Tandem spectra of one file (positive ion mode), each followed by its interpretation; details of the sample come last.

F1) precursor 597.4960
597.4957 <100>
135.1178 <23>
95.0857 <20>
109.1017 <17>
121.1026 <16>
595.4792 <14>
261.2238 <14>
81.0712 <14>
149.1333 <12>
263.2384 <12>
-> Small ions: 149.1333 C11H17+, 135.1178 C10H15+, 109.1017 C8H13+, 95.0857 C7H11+. Eluted at 11.9 min.

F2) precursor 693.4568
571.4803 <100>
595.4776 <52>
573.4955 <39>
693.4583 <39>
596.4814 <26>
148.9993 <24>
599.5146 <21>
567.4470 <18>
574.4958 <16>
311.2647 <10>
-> Precursor loses H3PO4 to 595.4776. Eluted at 11.9 min.

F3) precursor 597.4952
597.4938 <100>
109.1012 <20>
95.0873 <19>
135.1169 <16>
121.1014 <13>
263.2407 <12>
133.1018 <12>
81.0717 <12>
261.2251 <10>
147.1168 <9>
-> Small ions: 147.1168 C11H15+, 135.1169 C10H15+, 133.1018 C10H13+, 121.1014 C9H13+, 109.1012 C8H13+. Eluted at 12.4 min.

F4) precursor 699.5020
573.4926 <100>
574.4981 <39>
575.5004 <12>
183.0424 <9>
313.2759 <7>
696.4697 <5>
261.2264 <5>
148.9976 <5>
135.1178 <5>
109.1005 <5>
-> Ion formula C39H72O8P+; adduct and structure open. Eluted at 12.6 min.

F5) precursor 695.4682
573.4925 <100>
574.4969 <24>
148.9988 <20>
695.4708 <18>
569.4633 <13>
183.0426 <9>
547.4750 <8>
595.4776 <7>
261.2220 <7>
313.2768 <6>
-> Tentative composition C37H69NaO8P+. A better scan would help confirm this. Some main peaks are unassigned, so the spectrum may be mixed. Eluted at 12.6 min.

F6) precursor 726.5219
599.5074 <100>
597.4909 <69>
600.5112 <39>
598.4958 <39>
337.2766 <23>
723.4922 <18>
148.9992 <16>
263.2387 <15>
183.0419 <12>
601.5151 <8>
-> Not annotated. Eluted at 12.6 min.

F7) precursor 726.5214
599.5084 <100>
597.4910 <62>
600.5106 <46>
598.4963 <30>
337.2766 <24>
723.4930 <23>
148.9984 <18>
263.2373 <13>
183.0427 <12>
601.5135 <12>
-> No annotation. Eluted at 12.6 min.

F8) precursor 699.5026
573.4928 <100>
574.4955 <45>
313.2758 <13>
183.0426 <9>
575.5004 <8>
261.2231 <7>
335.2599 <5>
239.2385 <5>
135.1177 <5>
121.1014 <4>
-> Ion formula C39H72O8P+; adduct and structure open. Eluted at 12.6 min.

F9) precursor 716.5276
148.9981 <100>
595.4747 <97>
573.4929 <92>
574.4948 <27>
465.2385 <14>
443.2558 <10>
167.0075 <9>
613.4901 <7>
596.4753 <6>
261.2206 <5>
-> Tentative composition C39H75NO8P+. Eluted at 12.7 min.

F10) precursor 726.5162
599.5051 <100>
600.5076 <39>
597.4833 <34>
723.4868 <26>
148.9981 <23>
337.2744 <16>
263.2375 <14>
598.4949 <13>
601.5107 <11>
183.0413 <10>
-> [M+H]+ of C41H73O8P; a weak lead is CCC=CCC=CCC=CCCCCCC(=O)OC(COC(=O)CCCCCCCCCC=CCCCCCCCC)COP(=O)(O)OCC or something close to it. The selected precursor is its M+1 isotope peak. Eluted at 12.9 min.

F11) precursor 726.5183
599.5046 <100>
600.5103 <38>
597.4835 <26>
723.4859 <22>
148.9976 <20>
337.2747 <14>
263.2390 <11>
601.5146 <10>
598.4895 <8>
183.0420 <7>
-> Tentative composition C41H74O8P+. The selected precursor is its M+1 isotope peak. Eluted at 12.9 min.

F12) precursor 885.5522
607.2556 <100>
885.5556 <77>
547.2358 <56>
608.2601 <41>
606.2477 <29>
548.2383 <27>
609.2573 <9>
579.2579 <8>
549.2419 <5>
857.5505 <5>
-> Likely formula C55H72N4O6 ([M+H]+, ion C55H73N4O6+). Class: Tetrapyrroles and derivatives. Eluted at 13.0 min.
Fragment ions: 885.5556 precursor; 607.2556 C35H35N4O6+; 606.2477 C35H34N4O6+•; 579.2579 C34H35N4O5+; 547.2358 C33H31N4O4+
Candidates for C55H72N4O6 [M+H]+, with the chance of each: C=CC1=C(C)C2=NC1=CC1=NC(=C(CC)C1=CO)C=c1[nH]c3c(c1C)C(=O)C(C(=O)OC)C=3C1=NC(=C2)C(C)C1CCC(=O)OCC=C(C)CCCC(C)CCCC(C)CCCC(C)C 0.30; C=CC1=C(C)C2=NC1=CC1=NC(=CC3=NC4=C(C5=NC(=C2)C(C)C5CCC(=O)OCC=C(C)CCCC(C)CCCC(C)CCCC(C)C)C(O)(C(=O)OC)C(=O)C4=C3C)C(CC)=C1C 0.07; C=CC1=C2C=C3N=C(C=c4[nH]c5c(c4C)C(=O)C(C(=O)OC)C=5C4=NC(=CC(=N2)C1=CO)C(C)C4CCC(=O)OCC=C(C)CCCC(C)CCCC(C)CCCC(C)C)C(CC)=C3C 0.04; not listed 0.59

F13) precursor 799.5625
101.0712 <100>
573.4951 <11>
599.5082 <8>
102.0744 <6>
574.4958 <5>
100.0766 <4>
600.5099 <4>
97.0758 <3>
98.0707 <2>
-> Tentative composition C46H81NaO7P+. Another ion of the same compound would help confirm this. Eluted at 13.0 min.

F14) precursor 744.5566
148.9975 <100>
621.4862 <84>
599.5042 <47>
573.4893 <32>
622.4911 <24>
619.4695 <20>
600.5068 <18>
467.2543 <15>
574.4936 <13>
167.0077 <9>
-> Tentative composition C41H79NO8P+. Class: Glycerophospholipids. Another ion of the same compound would help confirm this. Eluted at 13.0 min.
Fragment ions: 621.4862 C34H70O7P+; 619.4695 C34H68O7P+; 599.5042 C39H67O4+; 573.4893 C37H65O4+

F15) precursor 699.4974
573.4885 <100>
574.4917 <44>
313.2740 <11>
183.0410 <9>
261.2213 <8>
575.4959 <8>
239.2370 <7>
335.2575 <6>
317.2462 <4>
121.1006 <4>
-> [M+H]+ of C39H71O8P; a weak lead is CCC=CCC=CCC=CCCCCCCCC(=O)OC(COC(=O)CCCCCCCCCCCCCCC)COP(=O)(O)OCC or something close to it. Class: Glycerophospholipids. Eluted at 13.1 min.
Fragment ions: 573.4885 C37H65O4+; 335.2575 C21H35O3+; 317.2462 C21H33O2+; 313.2740 C19H37O3+; 261.2213 C18H29O+; 239.2370 C16H31O+; 183.0410 C5H12O5P+
Candidates for C39H71O8P [M+H]+, with the chance of each: CCC=CCC=CCC=CCCCCCCCC(=O)OC(COC(=O)CCCCCCCCCCCCCCC)COP(=O)(O)OCC 0.68; CCC=CCC=CCC=CCCCCCCCC(=O)OCC(COP(=O)(O)OCC)OC(=O)CCCCCCCCCCCCCCC (in silico) 0.04; not listed 0.28

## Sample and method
Source given for the study: food metagenome
Instrument: maXis
Sample metadata: method: C18 reverse phase UHPLC, ESI positive, Bruker maXis impact HD; food category: food_source_plant; material: Kohlrabi_raw; extract: ethanol-water (19:1); setting: solid material, frozen
Dataset: GFOP - Food - Beverage - Data set 1
Tags: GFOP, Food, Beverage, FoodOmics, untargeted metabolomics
